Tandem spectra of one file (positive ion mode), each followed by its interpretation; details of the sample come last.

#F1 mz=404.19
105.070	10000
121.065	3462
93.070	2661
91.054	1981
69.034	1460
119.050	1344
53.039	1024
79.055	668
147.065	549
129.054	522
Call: Low-mass fragments fit 147.065 C6H11O4+, 129.054 C6H9O3+, 121.065 C8H9O+, 105.070 C8H9+, 93.070 C7H9+, 91.054 C7H7+, 79.055 C6H7+, 69.034 C4H5O+, 53.039 C4H5+. Possible markers: 91.054 (benzyl or tropylium). RT = 252 s

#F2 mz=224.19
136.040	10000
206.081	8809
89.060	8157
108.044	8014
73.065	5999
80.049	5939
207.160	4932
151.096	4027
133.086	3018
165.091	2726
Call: Unassigned. RT = 252 s

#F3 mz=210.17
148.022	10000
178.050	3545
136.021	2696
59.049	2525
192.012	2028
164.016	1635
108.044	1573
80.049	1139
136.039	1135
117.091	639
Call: No annotation. RT = 252 s

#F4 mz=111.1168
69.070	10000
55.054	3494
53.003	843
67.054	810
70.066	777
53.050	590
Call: Low-mass fragments fit 69.070 C5H9+, 67.054 C5H7+, 55.054 C4H7+. RT = 253 s

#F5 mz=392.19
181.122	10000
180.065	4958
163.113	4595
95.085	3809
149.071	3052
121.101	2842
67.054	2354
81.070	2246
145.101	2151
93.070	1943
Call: Low-mass fragments fit 145.101 C11H13+, 121.101 C9H13+, 95.085 C7H11+, 93.070 C7H9+, 81.070 C6H9+, 67.054 C5H7+. RT = 253 s

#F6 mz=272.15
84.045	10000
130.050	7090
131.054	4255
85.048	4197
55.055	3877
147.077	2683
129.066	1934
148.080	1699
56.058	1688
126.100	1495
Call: Low-mass fragments fit 130.050 C5H8NO3+, 84.045 C4H6NO+. Possible markers: 84.045 (glutamate or glutamine fragment). RT = 253 s

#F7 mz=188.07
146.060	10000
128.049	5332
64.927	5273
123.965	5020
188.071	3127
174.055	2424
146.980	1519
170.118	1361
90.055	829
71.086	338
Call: Low-mass fragments fit 128.049 C9H6N+. RT = 253 s

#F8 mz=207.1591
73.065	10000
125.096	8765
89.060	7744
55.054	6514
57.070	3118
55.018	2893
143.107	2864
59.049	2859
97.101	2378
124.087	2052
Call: Low-mass fragments fit 124.087 C6H10N3+, 89.060 C4H9O2+, 73.065 C4H9O+, 59.049 C3H7O+, 57.070 C4H9+. Possible markers: 89.060 (polyethylene glycol unit). RT = 254 s

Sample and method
Organism: Homo sapiens
MS platform: Q Exactive
Extract: chloroform/methanol/water (1:3:1)
Method: pHILIC, Q Exactive, positive mode MS/MS
Smoking: NonSmoker
Material: urine
Clinical group: resistant hypertension patients
Dataset: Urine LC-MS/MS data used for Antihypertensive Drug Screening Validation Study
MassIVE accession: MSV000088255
